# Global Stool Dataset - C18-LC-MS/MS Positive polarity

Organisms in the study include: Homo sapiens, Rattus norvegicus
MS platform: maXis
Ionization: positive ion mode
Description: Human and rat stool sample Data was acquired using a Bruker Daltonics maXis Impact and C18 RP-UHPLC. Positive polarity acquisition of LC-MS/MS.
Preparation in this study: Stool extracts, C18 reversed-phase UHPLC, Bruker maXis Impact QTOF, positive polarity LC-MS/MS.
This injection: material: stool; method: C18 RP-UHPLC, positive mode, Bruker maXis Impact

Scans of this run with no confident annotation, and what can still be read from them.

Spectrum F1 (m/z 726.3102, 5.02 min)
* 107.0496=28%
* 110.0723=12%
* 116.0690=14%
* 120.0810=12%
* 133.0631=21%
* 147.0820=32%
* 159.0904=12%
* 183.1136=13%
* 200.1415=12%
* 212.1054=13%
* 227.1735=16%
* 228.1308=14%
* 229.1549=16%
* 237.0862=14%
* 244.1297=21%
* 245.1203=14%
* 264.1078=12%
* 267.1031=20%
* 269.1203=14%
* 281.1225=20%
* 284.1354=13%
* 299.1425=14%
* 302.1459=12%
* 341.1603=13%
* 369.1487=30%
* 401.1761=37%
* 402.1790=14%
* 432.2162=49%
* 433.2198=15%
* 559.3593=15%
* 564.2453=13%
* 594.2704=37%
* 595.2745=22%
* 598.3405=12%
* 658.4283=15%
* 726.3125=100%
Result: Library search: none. No formula scored well. Precursor loses C5H8O4 to 594.2704. By mass alone: 120.0810 C8H10N+, 107.0496 C7H7O+. Often a marker: 120.0810 (phenylalanine immonium); isomers are possible.

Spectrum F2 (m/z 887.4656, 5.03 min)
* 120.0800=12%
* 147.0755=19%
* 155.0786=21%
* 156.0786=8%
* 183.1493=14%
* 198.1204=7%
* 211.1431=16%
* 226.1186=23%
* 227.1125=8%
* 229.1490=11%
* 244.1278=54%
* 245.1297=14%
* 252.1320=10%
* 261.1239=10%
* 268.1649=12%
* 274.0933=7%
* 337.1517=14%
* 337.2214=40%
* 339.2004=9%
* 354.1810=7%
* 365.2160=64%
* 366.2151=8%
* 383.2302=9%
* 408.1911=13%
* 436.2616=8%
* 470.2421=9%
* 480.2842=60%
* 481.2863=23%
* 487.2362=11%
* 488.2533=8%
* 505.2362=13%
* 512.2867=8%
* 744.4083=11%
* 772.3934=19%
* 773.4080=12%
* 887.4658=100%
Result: Tentative composition C46H63N8O10+. Confidence 0.69.
Possible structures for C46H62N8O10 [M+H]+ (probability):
  CCC(C)C(NC(=O)C1CCCN1C(=O)CNC(=O)C1CCCN1C(=O)C(Cc1ccccc1)NC(=O)C1CCCN1C(=O)C(N)Cc1ccc(O)cc1)C(=O)N1CCCC1C(=O)O (0.21)
  something else (0.79)
Annotated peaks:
  887.4658 C46H63N8O10+ (precursor)
  772.3934 C42H54N5O9+
  354.1810 C20H24N3O3+
  268.1649 C13H22N3O3+
  261.1239 C14H17N2O3+
  244.1278 C10H18N3O4+
  226.1186 C10H16N3O3+
  211.1431 C11H19N2O2+
  183.1493 C10H19N2O+
  147.0755 C5H11N2O3+
  120.0800 C8H10N+

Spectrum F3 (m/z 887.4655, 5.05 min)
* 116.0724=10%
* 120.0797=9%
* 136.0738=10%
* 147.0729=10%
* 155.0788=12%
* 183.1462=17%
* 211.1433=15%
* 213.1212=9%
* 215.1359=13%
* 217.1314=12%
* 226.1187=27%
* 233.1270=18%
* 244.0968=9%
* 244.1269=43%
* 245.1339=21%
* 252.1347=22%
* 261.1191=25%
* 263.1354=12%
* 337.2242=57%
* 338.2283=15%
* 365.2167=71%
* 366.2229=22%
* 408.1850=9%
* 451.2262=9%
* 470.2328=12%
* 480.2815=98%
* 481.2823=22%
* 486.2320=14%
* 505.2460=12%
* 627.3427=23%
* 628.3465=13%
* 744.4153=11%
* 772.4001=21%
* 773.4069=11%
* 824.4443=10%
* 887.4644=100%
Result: Ion C46H63N8O10+, likely [M+H]+ of C46H62N8O10; structure open. Confidence 0.74.
Possible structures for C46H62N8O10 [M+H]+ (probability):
  CCC(C)C(NC(=O)C1CCCN1C(=O)CNC(=O)C1CCCN1C(=O)C(Cc1ccccc1)NC(=O)C1CCCN1C(=O)C(N)Cc1ccc(O)cc1)C(=O)N1CCCC1C(=O)O (0.30)
  CC(C)CC(NC(=O)C1CCCN1C(=O)CNC(=O)C1CCCN1C(=O)C(Cc1ccccc1)NC(=O)C1CCCN1C(=O)C(N)Cc1ccc(O)cc1)C(=O)N1CCCC1C(=O)O (in silico) (0.03)
  something else (0.67)
Annotated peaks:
  887.4644 C46H63N8O10+ (precursor)
  252.1347 C12H18N3O3+
  245.1339 C8H17N6O3+
  244.0968 C14H14NO3+
  226.1187 C10H16N3O3+
  211.1433 C11H19N2O2+
  120.0797 C8H10N+

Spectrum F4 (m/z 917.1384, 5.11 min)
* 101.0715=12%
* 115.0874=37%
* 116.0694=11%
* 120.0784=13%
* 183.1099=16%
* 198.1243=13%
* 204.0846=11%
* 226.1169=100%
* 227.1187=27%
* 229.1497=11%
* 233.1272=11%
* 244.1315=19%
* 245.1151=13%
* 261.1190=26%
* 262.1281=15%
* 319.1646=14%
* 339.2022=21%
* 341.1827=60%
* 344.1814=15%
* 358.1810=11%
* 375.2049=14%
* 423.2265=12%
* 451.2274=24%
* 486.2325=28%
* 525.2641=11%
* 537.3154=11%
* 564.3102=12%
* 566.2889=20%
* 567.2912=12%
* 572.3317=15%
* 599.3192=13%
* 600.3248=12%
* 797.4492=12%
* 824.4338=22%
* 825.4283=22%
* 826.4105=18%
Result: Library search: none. No formula scored well. By mass alone: 116.0694 C5H10NO2+, 115.0874 C5H11N2O+, 101.0715 C4H9N2O+.

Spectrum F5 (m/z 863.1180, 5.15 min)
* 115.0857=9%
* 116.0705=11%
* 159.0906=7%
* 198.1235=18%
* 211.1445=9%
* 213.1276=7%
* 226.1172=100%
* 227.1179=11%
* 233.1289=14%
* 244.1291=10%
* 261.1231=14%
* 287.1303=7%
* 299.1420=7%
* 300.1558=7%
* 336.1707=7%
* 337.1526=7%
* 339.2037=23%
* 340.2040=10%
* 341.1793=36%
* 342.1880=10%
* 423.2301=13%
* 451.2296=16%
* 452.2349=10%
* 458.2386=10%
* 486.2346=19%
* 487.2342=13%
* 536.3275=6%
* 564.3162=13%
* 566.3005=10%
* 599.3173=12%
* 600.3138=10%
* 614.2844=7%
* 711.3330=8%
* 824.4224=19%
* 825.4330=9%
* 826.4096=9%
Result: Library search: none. No formula scored well. By mass alone: 116.0705 C5H10NO2+, 115.0857 C5H11N2O+.

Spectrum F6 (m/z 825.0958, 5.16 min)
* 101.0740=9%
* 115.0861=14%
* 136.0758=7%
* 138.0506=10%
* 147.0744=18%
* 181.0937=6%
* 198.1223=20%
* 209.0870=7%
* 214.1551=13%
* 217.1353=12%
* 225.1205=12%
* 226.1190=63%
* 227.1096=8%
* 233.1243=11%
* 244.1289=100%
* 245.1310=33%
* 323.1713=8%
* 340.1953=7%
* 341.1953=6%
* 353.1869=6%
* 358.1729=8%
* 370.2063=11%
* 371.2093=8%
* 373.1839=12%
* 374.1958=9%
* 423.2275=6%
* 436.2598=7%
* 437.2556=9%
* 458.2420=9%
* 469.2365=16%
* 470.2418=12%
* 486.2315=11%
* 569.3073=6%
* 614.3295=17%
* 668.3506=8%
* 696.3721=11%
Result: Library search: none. No formula scored well. By mass alone: 115.0861 C5H11N2O+.

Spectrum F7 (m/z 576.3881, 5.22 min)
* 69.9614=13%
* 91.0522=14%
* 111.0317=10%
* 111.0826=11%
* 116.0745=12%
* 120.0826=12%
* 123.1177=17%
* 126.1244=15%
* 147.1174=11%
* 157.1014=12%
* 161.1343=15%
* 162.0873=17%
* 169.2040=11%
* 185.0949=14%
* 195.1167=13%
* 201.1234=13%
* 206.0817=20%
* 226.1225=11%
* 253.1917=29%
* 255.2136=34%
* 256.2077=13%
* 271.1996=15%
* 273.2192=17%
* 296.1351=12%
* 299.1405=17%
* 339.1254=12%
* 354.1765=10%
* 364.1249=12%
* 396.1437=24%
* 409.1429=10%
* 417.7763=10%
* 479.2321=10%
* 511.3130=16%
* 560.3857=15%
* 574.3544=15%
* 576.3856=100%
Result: Tentative composition C33H54NO7+. The call may need more than this one scan. Some main peaks are unassigned, so the spectrum may be mixed.

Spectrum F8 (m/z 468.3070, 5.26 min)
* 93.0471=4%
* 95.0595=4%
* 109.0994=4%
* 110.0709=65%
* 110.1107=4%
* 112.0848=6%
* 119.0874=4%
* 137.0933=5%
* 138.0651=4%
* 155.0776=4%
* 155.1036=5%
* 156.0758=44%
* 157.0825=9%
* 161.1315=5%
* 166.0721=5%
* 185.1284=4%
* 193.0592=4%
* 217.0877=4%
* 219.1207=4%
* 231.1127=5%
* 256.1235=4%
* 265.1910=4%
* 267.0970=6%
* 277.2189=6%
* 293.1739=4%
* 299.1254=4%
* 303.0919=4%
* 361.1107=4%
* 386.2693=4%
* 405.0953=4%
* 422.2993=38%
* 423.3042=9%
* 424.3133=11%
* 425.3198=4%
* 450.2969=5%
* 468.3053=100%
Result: Ion C24H42N3O6+, likely [M+H]+ of C24H41N3O6; structure open. Confidence 0.90.
Annotated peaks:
  468.3053 C24H42N3O6+ (precursor)
  450.2969 C24H40N3O5+
  424.3133 C23H42N3O4+
  422.2993 C23H40N3O4+
  293.1739 C17H25O4+
  267.0970 C12H15N2O5+
  265.1910 C15H25N2O2+
  231.1127 C13H15N2O2+
  193.0592 C9H9N2O3+
  185.1284 C9H17N2O2+
  161.1315 C12H17+
  156.0758 C6H10N3O2+
  138.0651 C6H8N3O+
  110.0709 C5H8N3+
  95.0595 C5H7N2+

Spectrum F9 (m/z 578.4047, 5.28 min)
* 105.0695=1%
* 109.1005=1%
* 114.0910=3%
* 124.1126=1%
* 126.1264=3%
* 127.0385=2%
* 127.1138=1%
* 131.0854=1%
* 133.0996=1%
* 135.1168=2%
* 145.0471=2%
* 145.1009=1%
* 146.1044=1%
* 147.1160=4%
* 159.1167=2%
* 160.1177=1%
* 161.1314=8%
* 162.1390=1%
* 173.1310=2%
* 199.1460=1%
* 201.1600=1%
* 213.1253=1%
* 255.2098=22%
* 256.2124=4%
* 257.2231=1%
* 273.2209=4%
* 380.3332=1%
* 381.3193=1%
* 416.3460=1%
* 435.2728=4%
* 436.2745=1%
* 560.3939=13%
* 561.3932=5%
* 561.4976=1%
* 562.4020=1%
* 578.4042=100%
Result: Tentatively CC1CCC2(NC1)OC1CC3C4CCC5CC(OC6OC(CO)C(O)C(O)C6O)CCC5(C)C4CCC3(C)C1C2C or a related isomer (C33H55NO7, [M+H]+). Confidence 0.70.
Possible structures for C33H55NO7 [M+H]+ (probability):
  CC1CCC2(NC1)OC1CC3C4CCC5CC(OC6OC(CO)C(O)C(O)C6O)CCC5(C)C4CCC3(C)C1C2C (0.70)
  something else (0.30)
Annotated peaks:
  578.4042 C33H56NO7+ (precursor)
  560.3939 C33H54NO6+
  435.2728 C25H39O6+
  273.2209 C19H29O+
  255.2098 C19H27+
  173.1310 C13H17+
  161.1314 C12H17+
  159.1167 C12H15+
  147.1160 C11H15+
  145.1009 C11H13+
  135.1168 C10H15+
  127.0385 C6H7O3+
  126.1264 C8H16N+
  124.1126 C8H14N+
  114.0910 C6H12NO+

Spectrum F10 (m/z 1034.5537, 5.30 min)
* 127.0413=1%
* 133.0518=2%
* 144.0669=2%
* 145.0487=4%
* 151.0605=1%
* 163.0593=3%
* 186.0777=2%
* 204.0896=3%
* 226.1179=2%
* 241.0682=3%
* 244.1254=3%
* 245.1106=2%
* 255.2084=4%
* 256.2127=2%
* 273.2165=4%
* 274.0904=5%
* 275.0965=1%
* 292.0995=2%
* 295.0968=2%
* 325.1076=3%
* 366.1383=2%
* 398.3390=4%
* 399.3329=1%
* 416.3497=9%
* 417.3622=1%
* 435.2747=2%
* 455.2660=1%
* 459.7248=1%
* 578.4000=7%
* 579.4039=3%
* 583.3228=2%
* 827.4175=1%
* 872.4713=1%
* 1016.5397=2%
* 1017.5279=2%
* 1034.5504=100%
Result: Likely Tomatine, CC1CCC2(NC1)OC1CC3C4CCC5CC(OC6OC(CO)C(OC7OC(CO)C(O)C(OC8OCC(O)C(O)C8O)C7OC7OC(CO)C(O)C(O)C7O)C(O)C6O)CCC5(C)C4CCC3(C)C1C2C or a close isomer (C50H83NO21, [M+H]+). Confidence 0.80.
Possible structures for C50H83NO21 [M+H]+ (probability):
  Tomatine, CC1CCC2(NC1)OC1CC3C4CCC5CC(OC6OC(CO)C(OC7OC(CO)C(O)C(OC8OCC(O)C(O)C8O)C7OC7OC(CO)C(O)C(O)C7O)C(O)C6O)CCC5(C)C4CCC3(C)C1C2C (0.80)
  CC1CCC2(NC1)OC1CC3C4CCC5CC(OC6OC(CO)C(OC7OC(CO)C(OC8OCC(O)C(O)C8O)C(O)C7OC7OC(CO)C(O)C(O)C7O)C(O)C6O)CCC5(C)C4CCC3(C)C1C2C (0.13)
  something else (0.07)
Annotated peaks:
  1034.5504 C50H84NO21+ (precursor)
  1017.5279 C50H81O21+
  1016.5397 C50H82NO20+
  872.4713 C47H70NO14+
  827.4175 C37H65NO19+•
  435.2747 C25H39O6+
  417.3622 C27H47NO2+•
  416.3497 C27H46NO2+
  398.3390 C27H44NO+
  366.1383 C14H24NO10+
  325.1076 C19H17O5+
  295.0968 C18H15O4+
  274.0904 C11H16NO7+
  255.2084 C19H27+
  244.1254 C19H16+•
  226.1179 C12H18O4+•
  163.0593 C6H11O5+
  151.0605 C5H11O5+
  145.0487 C6H9O4+
  133.0518 C8H7NO+•
  127.0413 C9H5N+•

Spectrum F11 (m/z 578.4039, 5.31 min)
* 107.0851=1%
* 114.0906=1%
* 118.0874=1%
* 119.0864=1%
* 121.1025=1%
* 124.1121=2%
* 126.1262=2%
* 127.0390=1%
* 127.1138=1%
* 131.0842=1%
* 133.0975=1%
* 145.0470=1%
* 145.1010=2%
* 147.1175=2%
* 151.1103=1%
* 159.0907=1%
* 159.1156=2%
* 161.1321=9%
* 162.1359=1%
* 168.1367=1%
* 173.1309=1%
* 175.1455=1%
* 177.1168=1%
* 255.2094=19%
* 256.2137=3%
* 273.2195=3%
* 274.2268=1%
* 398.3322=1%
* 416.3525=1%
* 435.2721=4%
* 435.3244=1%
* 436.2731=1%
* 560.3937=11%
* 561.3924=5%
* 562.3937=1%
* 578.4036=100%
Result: Tentatively CC1CCC2(NC1)OC1CC3C4CCC5CC(OC6OC(CO)C(O)C(O)C6O)CCC5(C)C4CCC3(C)C1C2C or a related isomer (C33H55NO7, [M+H]+). Likely class: Steroids and steroid derivatives. Confidence 0.70.
Possible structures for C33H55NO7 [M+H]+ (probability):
  CC1CCC2(NC1)OC1CC3C4CCC5CC(OC6OC(CO)C(O)C(O)C6O)CCC5(C)C4CCC3(C)C1C2C (0.70)
  something else (0.30)
Annotated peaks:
  578.4036 C33H56NO7+ (precursor)
  560.3937 C33H54NO6+
  435.2721 C25H39O6+
  416.3525 C27H46NO2+
  273.2195 C19H29O+
  255.2094 C19H27+
  173.1309 C13H17+
  168.1367 C10H18NO+
  161.1321 C12H17+
  159.1156 C12H15+
  151.1103 C10H15O+
  147.1175 C11H15+
  145.1010 C11H13+
  127.0390 C6H7O3+
  124.1121 C8H14N+
  119.0864 C9H11+
  114.0906 C6H12NO+
  107.0851 C8H11+

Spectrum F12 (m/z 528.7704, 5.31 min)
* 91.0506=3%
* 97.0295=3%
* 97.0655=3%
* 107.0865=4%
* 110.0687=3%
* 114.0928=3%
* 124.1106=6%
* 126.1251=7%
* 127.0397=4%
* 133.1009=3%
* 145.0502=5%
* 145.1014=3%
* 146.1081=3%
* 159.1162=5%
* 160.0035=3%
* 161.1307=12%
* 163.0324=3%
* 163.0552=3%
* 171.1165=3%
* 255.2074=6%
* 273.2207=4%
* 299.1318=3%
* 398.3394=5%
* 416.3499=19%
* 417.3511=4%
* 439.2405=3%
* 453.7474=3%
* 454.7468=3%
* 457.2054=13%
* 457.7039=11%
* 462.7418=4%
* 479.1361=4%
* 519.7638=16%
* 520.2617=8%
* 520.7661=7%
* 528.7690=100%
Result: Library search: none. No formula scored well. By mass alone: 171.1165 C13H15+, 159.1162 C12H15+, 145.1014 C11H13+, 133.1009 C10H13+, 97.0655 C6H9O+.

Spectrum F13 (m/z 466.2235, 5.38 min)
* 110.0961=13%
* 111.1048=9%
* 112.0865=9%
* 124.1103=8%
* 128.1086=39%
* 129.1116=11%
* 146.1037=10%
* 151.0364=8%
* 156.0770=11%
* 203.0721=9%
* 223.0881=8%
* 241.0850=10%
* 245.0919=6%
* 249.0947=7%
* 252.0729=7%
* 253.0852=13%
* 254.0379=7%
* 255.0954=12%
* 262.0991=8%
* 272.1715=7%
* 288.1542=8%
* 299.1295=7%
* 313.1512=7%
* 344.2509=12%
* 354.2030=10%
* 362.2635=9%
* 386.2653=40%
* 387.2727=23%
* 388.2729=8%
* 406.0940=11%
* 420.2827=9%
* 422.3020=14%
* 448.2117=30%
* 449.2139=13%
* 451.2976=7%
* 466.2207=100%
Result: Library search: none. No formula scored well. Precursor loses H2O to 448.2117, SO3 to 386.2653. By mass alone: 110.0961 C7H12N+.

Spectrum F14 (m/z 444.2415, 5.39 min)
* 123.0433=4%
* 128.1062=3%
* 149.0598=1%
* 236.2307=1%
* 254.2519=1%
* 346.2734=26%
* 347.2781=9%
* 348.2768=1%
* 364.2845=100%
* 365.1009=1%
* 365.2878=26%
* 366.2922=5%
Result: Tentative composition C22H38NO6S+. Confidence 0.59.
Annotated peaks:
  364.2845 C22H38NO3+
  346.2734 C22H36NO2+
  123.0433 C7H7O2+

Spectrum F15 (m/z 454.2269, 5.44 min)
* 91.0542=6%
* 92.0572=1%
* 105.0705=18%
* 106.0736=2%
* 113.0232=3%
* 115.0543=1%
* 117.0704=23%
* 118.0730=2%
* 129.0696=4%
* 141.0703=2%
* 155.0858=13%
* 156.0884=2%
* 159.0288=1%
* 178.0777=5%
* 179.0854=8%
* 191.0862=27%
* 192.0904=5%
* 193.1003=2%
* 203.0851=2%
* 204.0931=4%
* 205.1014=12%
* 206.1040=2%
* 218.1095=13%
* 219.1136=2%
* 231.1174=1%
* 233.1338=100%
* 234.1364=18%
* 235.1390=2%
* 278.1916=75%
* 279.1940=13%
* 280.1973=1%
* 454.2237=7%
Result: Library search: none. No formula scored well. By mass alone: 155.0858 C12H11+, 117.0704 C9H9+, 105.0705 C8H9+, 91.0542 C7H7+.

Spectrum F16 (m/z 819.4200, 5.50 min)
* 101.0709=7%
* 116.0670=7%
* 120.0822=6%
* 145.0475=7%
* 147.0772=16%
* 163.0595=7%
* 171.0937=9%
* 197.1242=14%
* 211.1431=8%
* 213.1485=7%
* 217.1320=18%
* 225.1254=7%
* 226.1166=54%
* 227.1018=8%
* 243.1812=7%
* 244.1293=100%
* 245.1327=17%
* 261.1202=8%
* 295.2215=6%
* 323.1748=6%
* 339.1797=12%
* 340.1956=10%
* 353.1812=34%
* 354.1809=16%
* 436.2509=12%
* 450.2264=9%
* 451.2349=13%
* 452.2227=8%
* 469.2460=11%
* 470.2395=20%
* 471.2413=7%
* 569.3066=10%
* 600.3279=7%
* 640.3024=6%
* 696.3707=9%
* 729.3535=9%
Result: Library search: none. No formula scored well. By mass alone: 101.0709 C4H9N2O+.
